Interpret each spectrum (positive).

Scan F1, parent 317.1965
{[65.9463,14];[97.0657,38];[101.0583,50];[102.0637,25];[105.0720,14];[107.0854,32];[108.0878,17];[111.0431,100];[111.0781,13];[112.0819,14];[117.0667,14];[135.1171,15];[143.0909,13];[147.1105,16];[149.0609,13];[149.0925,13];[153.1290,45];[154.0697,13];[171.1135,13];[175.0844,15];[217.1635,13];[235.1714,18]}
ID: Ion formula probably C16H29O6+. Some main peaks are unassigned, so the spectrum may be mixed. Retention 4.6 min.

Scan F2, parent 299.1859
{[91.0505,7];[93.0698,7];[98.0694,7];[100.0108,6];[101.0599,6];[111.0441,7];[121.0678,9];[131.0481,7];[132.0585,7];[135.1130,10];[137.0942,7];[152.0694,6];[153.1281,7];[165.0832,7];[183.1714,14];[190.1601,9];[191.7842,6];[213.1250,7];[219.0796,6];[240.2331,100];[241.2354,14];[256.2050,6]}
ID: Ion formula probably C16H27O5+. This scan alone may not settle the call. Some main peaks are unassigned, so the spectrum may be mixed. Retention 4.6 min.

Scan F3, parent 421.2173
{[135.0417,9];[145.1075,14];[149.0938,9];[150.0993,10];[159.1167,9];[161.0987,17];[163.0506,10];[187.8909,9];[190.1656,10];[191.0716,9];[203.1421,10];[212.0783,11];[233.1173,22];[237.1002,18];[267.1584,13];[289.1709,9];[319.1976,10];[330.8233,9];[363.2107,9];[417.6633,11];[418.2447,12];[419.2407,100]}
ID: By mass alone: 159.1167 C12H15+, 145.1075 C5H13N4O+. Retention 4.6 min.

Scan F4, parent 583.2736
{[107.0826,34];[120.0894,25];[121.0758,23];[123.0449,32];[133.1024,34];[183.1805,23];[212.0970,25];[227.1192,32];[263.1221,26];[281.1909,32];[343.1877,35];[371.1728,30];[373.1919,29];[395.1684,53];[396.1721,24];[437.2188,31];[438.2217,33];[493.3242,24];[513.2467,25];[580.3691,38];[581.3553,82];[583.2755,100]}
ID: By mass alone: 123.0449 C7H7O2+, 121.0758 C7H9N2+. Retention 4.7 min.

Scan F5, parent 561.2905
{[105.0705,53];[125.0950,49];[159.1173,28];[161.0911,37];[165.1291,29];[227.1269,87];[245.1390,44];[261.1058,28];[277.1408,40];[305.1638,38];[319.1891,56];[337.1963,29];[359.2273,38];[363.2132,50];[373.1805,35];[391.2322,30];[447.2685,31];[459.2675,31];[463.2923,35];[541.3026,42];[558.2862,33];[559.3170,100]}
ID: By mass alone: 161.0911 C6H13N2O3+, 159.1173 C12H15+, 105.0705 C8H9+. Retention 4.7 min.

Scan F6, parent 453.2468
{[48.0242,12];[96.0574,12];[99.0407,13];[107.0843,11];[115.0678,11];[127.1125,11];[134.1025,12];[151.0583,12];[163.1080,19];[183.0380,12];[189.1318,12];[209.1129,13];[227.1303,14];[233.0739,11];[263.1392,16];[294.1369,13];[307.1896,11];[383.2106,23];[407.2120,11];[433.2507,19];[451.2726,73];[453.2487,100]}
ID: Precursor loses C6H10O4 to 307.1896. By mass alone: 127.1125 C8H15O+. Retention 4.7 min.

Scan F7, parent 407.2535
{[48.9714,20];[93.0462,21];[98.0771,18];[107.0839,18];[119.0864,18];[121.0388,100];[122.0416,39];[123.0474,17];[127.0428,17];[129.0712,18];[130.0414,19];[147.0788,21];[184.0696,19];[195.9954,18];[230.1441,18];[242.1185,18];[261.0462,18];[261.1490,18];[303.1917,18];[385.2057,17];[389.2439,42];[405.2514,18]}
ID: Ion formula probably C22H35N2O5+. Retention 5.0 min.

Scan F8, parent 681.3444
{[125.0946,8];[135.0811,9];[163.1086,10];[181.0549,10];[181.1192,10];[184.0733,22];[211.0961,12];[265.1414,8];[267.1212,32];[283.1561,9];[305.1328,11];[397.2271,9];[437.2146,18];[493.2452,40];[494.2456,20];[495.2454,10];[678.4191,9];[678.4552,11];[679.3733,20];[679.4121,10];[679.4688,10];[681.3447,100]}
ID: By mass alone: 135.0811 C9H11O+. Retention 5.1 min.

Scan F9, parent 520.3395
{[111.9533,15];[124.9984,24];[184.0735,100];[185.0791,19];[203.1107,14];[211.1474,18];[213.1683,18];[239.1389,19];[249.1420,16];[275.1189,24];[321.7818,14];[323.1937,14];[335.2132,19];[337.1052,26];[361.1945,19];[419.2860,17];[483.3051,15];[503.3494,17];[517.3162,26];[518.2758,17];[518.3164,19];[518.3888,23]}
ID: Ion formula probably C26H51NO7P+. Retention 5.4 min.

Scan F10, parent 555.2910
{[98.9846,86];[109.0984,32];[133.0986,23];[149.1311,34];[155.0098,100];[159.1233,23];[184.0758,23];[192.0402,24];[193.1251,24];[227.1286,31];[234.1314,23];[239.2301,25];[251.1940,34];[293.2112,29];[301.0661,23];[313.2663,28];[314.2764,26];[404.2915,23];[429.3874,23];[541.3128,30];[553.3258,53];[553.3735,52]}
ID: Ion formula probably C25H48O11P+. Another ion of the same compound would help confirm this. Retention 5.5 min.

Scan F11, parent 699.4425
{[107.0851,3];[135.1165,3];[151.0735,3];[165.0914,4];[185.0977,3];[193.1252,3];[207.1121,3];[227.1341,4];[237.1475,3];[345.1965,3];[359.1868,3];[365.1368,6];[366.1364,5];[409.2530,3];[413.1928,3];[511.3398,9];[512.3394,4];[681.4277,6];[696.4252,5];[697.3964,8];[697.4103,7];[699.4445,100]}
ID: By mass alone: 135.1165 C10H15+, 107.0851 C8H11+. Retention 5.7 min.

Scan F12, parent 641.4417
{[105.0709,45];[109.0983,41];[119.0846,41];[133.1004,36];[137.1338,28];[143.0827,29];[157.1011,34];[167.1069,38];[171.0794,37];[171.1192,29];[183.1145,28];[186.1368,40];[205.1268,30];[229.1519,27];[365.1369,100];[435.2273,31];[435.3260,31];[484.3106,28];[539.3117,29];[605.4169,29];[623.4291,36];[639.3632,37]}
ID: Ion formula probably C39H61O7+. Some main peaks are unassigned, so the spectrum may be mixed. Retention 5.7 min.

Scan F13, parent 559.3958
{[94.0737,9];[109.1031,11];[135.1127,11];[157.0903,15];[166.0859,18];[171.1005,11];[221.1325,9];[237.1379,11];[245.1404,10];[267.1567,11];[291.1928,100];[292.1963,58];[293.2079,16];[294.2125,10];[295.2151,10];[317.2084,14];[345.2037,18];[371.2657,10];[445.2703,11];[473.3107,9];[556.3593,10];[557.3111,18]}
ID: By mass alone: 135.1127 C5H15N2O2+. Retention 5.8 min.

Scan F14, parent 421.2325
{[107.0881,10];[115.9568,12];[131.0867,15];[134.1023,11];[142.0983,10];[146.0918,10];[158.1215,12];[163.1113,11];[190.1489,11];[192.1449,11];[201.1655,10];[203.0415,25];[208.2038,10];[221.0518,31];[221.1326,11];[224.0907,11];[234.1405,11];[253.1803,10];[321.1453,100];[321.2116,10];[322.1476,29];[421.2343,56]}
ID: Composition C18H39NaO7P+; not identified further. This scan alone may not settle the call. Retention 5.9 min.

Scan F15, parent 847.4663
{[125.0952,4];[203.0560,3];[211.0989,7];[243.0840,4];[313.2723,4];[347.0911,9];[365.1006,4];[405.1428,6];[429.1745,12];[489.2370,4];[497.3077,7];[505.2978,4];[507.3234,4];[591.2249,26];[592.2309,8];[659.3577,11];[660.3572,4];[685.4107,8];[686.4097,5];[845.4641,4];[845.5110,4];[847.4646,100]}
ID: Precursor loses C6H10O5 to 685.4107. Retention 6.0 min.

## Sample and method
Source given for the study: Homo sapiens
Instrument: maXis
Preparation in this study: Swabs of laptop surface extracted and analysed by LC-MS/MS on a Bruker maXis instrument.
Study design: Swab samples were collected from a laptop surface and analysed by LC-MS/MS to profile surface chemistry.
Sample: setting: laptop surface; material: laptop surface swab
Title: laptop v3
MassIVE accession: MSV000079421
